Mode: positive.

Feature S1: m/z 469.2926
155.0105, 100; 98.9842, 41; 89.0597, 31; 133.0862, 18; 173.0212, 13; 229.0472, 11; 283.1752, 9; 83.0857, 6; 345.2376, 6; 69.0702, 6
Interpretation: Tentatively the lipid LPG O-16:1 (C22H45O8P, [M+H]+). RT = 6.0 min.
Fragment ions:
- 229.0472: C6H14O7P+
- 173.0212: C3H10O6P+
- 155.0105: C3H8O5P+
- 133.0862: C6H13O3+
- 98.9842: H4O4P+
- 89.0597: C4H9O2+
- 83.0857: C6H11+
- 69.0702: C5H9+

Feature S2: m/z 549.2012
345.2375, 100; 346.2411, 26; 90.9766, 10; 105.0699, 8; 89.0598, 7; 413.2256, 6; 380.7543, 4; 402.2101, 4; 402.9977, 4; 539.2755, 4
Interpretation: Small ions: 105.0699 C8H9+, 89.0598 C4H9O2+. No formula scored well. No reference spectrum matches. RT = 6.0 min

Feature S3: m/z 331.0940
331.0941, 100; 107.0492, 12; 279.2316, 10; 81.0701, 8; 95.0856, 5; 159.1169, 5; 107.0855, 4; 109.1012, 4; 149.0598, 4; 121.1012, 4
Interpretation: Small ions: 159.1169 C12H15+, 121.1012 C9H13+, 109.1012 C8H13+, 107.0855 C8H11+, 107.0492 C7H7O+, 95.0856 C7H11+, 81.0701 C6H9+. No formula scored well. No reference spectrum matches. RT = 3.8 min

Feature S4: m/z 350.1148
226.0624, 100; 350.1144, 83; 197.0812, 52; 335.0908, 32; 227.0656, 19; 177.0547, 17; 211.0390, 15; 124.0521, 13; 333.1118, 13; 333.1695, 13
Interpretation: No formula scored well. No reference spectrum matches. RT = 4.7 min

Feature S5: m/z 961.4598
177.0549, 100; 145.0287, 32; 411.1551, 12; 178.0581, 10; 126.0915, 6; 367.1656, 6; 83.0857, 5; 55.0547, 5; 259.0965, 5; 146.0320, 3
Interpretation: Small ions: 126.0915 C7H12NO+, 83.0857 C6H11+, 55.0547 C4H7+. No formula scored well. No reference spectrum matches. RT = 4.1 min

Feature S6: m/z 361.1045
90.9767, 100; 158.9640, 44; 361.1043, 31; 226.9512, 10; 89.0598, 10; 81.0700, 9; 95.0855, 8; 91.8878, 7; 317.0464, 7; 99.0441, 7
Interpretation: The ion is C20H18NaO5+. This ion alone may not settle the call. Much of the strong signal is not assigned to this ion. RT = 4.5 min

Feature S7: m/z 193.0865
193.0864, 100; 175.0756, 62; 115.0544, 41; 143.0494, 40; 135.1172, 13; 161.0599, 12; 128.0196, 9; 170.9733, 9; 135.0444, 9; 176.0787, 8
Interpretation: [M+H]+ of C11H12O3, probably Dehydrozingerone, COc1cc(C=CC(C)=O)ccc1O. Likely class: Cinnamic acids and derivatives. RT = 3.2 min.
Fragment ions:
- 193.0864: precursor
- 175.0756: C11H11O2+
- 161.0599: C10H9O2+
- 143.0494: C10H7O+
- 135.0444: C8H7O2+
- 115.0544: C9H7+
Candidates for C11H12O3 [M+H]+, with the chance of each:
- 76% Dehydrozingerone, COc1cc(C=CC(C)=O)ccc1O
- 3% 4-(3-hydroxy-4-methoxyphenyl)but-3-en-2-one, COc1ccc(C=CC(C)=O)cc1O
- 21% other

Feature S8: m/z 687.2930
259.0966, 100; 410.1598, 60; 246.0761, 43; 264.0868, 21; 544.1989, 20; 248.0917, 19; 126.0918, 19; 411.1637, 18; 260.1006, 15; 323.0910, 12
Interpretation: Small ions: 126.0918 C7H12NO+. No formula scored well. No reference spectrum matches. RT = 3.5 min

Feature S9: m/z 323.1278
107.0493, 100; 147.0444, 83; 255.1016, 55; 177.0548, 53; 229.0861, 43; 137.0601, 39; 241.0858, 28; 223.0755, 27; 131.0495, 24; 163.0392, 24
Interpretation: Ion C20H19O4+, likely [M+H]+ of C20H18O4; structure open. RT = 4.2 min.
Fragment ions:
- 255.1016: C16H15O3+
- 241.0858: C15H13O3+
- 229.0861: C14H13O3+
- 223.0755: C15H11O2+
- 177.0548: C10H9O3+
- 163.0392: C9H7O3+
- 147.0444: C9H7O2+
- 137.0601: C8H9O2+
- 131.0495: C9H7O+
- 107.0493: C7H7O+

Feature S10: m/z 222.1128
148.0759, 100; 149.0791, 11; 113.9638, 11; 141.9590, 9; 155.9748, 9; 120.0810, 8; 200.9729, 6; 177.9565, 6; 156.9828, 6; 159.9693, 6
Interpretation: Ion C12H16NO3+, likely [M+H]+ of C12H15NO3; structure open. RT = 3.0 min.
Fragment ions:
- 148.0759: C9H10NO+
- 120.0810: C8H10N+

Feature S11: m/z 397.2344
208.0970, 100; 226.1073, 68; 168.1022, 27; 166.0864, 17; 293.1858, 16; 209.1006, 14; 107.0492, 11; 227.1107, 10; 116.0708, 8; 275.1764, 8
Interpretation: Small ions: 168.1022 C9H14NO2+, 166.0864 C9H12NO2+, 116.0708 C5H10NO2+, 107.0492 C7H7O+. No formula scored well. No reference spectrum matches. RT = 3.8 min

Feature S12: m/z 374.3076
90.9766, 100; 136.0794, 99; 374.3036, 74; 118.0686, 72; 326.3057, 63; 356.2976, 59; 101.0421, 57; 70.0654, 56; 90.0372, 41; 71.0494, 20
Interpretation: Neutral losses: H2O to 356.2976, CH4S to 326.3057. Small ions: 71.0494 C4H7O+, 70.0654 C4H8N+. Possible markers: 70.0654 (proline immonium). No formula scored well. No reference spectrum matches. RT = 6.6 min

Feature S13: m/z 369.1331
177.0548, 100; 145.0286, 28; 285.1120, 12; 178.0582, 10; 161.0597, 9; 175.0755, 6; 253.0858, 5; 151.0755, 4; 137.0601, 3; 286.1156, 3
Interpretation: [M+H]+ of C21H20O6, probably curcumin, COc1cc(C=CC(=O)CC(=O)C=Cc2ccc(O)c(OC)c2)ccc1O. RT = 4.6 min.
Fragment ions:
- 285.1120: C17H17O4+
- 253.0858: C16H13O3+
- 177.0548: C10H9O3+ feruloyl acylium
- 175.0755: C11H11O2+
- 161.0597: C10H9O2+
- 151.0755: C9H11O2+ from *C=Cc1ccc(O)c(OC)c1
- 145.0286: C9H5O2+
Candidates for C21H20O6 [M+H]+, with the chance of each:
- 86% curcumin, COc1cc(C=CC(=O)CC(=O)C=Cc2ccc(O)c(OC)c2)ccc1O
- 14% other

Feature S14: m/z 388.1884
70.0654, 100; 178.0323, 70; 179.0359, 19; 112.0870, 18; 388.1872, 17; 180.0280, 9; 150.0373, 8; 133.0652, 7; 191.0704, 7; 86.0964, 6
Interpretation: Small ions: 112.0870 C5H10N3+, 86.0964 C5H12N+, 70.0654 C4H8N+. Possible markers: 70.0654 (proline immonium). No formula scored well. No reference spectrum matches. RT = 3.0 min

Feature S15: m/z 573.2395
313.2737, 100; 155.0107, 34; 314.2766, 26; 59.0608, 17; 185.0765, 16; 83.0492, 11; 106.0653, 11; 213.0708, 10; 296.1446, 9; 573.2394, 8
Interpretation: Small ions: 106.0653 C7H8N+, 83.0492 C5H7O+, 59.0608 C2H7N2+. No formula scored well. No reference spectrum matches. RT = 5.3 min

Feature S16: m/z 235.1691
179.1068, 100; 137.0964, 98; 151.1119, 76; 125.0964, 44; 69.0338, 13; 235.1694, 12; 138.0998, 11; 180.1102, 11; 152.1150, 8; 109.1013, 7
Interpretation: Ion C15H23O2+, likely [M+H]+ of C15H22O2; structure open. RT = 4.6 min.
Fragment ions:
- 235.1694: precursor
- 179.1068: C11H15O2+
- 151.1119: C10H15O+
- 137.0964: C9H13O+
- 125.0964: C8H13O+
- 109.1013: C8H13+
- 69.0338: C4H5O+
Candidates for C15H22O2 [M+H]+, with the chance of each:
- 25% CC(C)=CC(=O)CC(C)C1CCC(C)=CC1=O
- 4% 3,7,11-trimethyl-9-oxododeca-2,7,10-trienal, CC(C)=CC(=O)C=C(C)CCCC(C)=CC=O
- 3% CC(C)=CC(=O)CC1(C)C2CCC1(C)C(=O)C2
- 68% other

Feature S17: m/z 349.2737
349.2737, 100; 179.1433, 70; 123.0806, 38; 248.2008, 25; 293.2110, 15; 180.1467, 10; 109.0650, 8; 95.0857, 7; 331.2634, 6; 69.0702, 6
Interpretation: Ion C22H37O3+, likely [M+H]+ of C22H36O3; structure open. RT = 5.9 min.
Fragment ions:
- 349.2737: precursor
- 331.2634: C22H35O2+
- 293.2110: C18H29O3+
- 179.1433: C12H19O+
- 123.0806: C8H11O+
- 109.0650: C7H9O+
- 95.0857: C7H11+
- 69.0702: C5H9+
Candidates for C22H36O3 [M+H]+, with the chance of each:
- 47% 12,15-Epoxy-13,14-dimethyleicosa-10,12,14-trienoic acid, CCCCCc1oc(C=CCCCCCCCCC(=O)O)c(C)c1C
- 53% other

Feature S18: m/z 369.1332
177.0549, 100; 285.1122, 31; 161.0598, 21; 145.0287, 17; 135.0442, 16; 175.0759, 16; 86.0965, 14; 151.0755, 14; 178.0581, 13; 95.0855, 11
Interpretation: Small ions: 151.0755 C9H11O2+, 95.0855 C7H11+, 86.0965 C5H12N+. Ranked ion formulas (unconfirmed): C13H25N2O8S+, score 0.14. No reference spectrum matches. RT = 6.1 min

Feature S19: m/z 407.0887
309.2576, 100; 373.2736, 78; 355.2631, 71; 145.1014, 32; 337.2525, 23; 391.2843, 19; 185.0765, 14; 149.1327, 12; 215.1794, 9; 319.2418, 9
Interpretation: Small ions: 149.1327 C11H17+, 145.1014 C11H13+. No formula scored well. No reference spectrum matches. RT = 4.7 min

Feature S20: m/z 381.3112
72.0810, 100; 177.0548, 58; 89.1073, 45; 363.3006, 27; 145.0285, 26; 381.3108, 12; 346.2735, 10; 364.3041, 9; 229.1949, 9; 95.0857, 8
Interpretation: Ion C22H41N2O3+, likely [M+H]+ of C22H40N2O3; structure open. RT = 3.6 min.
Fragment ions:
- 381.3108: precursor
- 363.3006: C22H39N2O2+
- 346.2735: C22H36NO2+
- 177.0548: C10H9O3+
- 145.0285: C9H5O2+
- 95.0857: C7H11+
- 89.1073: C4H13N2+
- 72.0810: C4H10N+
Candidates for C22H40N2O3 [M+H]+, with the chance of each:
- 11% CCCCCC(O)C=CC1CCC(=O)C1CCCCC(=O)NCCCCN (in silico)
- 89% other

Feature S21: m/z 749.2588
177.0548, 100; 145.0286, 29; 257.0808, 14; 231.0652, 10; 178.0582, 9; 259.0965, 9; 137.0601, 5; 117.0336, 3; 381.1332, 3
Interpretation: Tentative composition C43H41O12+. RT = 4.8 min.
Fragment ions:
- 259.0965: C15H15O4+
- 257.0808: C15H13O4+
- 231.0652: C13H11O4+
- 177.0548: C10H9O3+
- 145.0286: C9H5O2+
- 137.0601: C8H9O2+

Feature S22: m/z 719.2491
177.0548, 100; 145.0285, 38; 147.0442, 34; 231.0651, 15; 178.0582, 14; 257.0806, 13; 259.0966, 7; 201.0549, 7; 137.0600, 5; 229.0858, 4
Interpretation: Small ions: 137.0600 C8H9O2+. No formula scored well. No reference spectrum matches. RT = 4.8 min

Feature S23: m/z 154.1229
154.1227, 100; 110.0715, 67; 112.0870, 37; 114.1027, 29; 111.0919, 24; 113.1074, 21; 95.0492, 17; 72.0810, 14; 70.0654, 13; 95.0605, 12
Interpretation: Tentative composition C9H16NO+. RT = 6.7 min

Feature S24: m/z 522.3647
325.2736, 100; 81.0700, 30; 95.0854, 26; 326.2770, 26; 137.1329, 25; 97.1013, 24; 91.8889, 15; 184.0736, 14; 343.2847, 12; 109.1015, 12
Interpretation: Small ions: 137.1329 C10H17+, 109.1015 C8H13+, 97.1013 C7H13+, 95.0854 C7H11+, 81.0700 C6H9+. Ranked ion formulas (unconfirmed): C26H52NO9+, score 0.21. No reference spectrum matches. RT = 5.7 min

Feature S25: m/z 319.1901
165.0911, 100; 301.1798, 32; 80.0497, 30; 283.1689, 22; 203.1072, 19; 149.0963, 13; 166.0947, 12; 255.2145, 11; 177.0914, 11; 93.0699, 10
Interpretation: Ion C19H27O4+, likely [M+H]+ of C19H26O4; structure open. RT = 4.3 min.
Fragment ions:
- 301.1798: C19H25O3+
- 283.1689: C19H23O2+
- 203.1072: C13H15O2+
- 177.0914: C11H13O2+
- 165.0911: C10H13O2+
- 149.0963: C10H13O+
- 93.0699: C7H9+
Candidates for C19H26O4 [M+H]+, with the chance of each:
- 11% Cc1c(C)c2c(c(C)c1O)C=CC(C)(CCCC(C)C(=O)O)O2 (in silico)
- 89% other

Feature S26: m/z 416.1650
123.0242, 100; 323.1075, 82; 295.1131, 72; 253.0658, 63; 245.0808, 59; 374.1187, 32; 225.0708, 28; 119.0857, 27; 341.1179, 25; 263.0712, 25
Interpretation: Ion C26H23FNO3+, likely [M+H]+ of C26H22FNO3; structure open. RT = 5.5 min.
Fragment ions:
- 374.1187: C23H17FNO3+
- 341.1179: C23H17O3+
- 263.0712: C17H11O3+
- 123.0242: C7H4FO+
- 119.0857: C9H11+
Candidates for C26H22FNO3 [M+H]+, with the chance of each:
- 23% CC(C)C(=O)C(C(=O)Nc1ccccc1)=C(C(=O)c1ccc(F)cc1)c1ccccc1
- 77% other

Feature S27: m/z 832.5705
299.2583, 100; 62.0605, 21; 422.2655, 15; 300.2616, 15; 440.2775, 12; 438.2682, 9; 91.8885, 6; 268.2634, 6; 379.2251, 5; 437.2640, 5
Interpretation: Small ions: 62.0605 C2H8NO+. No formula scored well. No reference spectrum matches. RT = 5.0 min

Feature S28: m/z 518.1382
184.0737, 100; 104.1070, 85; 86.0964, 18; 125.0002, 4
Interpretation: Ranked ion formulas (unconfirmed): C18H29KN3O12+, score 0.65. The first would be C18H29N3O12 as [M+K]+. If C18H29KN3O12+: main product ions: 184.0737 C7H15KNO2+, 104.1070 C5H14NO+, 86.0964 C5H12N+. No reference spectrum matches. RT = 5.1 min

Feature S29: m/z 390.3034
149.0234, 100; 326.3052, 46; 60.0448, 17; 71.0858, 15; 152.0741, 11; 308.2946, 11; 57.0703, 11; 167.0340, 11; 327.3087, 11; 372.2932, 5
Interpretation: Ranked ion formulas (unconfirmed): C21H44NO3S+, score 0.87. The first would be C21H43NO3S as [M+H]+. If C21H44NO3S+: fragments: 372.2932 C21H42NO2S+, 326.3052 C20H40NO2+, 308.2946 C20H38NO+, 152.0741 C5H14NO2S+, 71.0858 C5H11+, 60.0448 C2H6NO+, 57.0703 C4H9+. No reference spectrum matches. RT = 5.6 min

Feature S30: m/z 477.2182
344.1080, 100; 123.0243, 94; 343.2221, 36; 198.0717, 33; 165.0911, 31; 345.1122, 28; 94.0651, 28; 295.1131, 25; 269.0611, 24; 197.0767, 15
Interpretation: Small ions: 165.0911 C10H13O2+, 94.0651 C6H8N+. No formula scored well. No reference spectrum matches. RT = 5.6 min

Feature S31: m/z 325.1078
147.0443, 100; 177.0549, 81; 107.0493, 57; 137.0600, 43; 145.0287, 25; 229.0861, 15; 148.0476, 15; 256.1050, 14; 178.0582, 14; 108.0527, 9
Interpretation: Small ions: 137.0600 C8H9O2+, 107.0493 C7H7O+. No formula scored well. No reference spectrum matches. RT = 4.2 min

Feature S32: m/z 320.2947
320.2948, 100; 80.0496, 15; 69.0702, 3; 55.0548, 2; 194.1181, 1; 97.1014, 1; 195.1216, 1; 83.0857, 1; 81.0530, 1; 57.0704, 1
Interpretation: Ion C21H38NO+, likely [M]+ of C21H38NO; structure open. Likely class: Pyridines and derivatives. RT = 4.2 min.
Fragment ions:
- 320.2948: precursor
- 97.1014: C7H13+
- 83.0857: C6H11+
- 80.0496: C5H6N+
- 69.0702: C5H9+
- 57.0704: C4H9+
- 55.0548: C4H7+
Candidates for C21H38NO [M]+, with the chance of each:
- 16% 16-pyridin-1-ium-1-ylhexadecan-1-ol, OCCCCCCCCCCCCCCCC[n+]1ccccc1
- 84% other

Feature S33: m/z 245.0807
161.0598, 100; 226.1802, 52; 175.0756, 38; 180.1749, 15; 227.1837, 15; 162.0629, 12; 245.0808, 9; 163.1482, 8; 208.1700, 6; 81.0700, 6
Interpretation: The ion is C14H13O4+. A better scan would help confirm this. RT = 3.9 min.
Fragment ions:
- 245.0808: precursor
- 175.0756: C11H11O2+
- 161.0598: C10H9O2+
- 81.0700: C6H9+
Candidates, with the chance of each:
- 8% COc1cc(C=CC2CC(O)=CC(=O)O2)ccc1O as [M+H-H2O]+
- 3% COc1ccc(C=Cc2cc(=O)cc(O)o2)cc1 as [M+H]+ (in silico)
- 89% other

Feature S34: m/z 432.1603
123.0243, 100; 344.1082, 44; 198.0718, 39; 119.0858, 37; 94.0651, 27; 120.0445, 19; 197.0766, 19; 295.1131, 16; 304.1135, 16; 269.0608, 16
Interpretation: Tentative composition C26H23FNO4+. RT = 6.0 min.
Fragment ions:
- 304.1135: C20H15FNO+
- 198.0718: C13H9FN+
- 197.0766: C14H10F+
- 123.0243: C7H4FO+
- 120.0445: C7H6NO+
- 119.0858: C9H11+
- 94.0651: C6H8N+
Candidates, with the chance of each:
- 27% CC(C)C(=O)C1(C(=O)Nc2ccccc2)OC1(C(=O)c1ccc(F)cc1)c1ccccc1 as [M+H]+
- 4% CC(C)C1(O)OC(O)(c2ccc(F)cc2)C2(c3ccccc3)OC12C(=O)Nc1ccccc1 as [M+H-H2O]+
- 69% other

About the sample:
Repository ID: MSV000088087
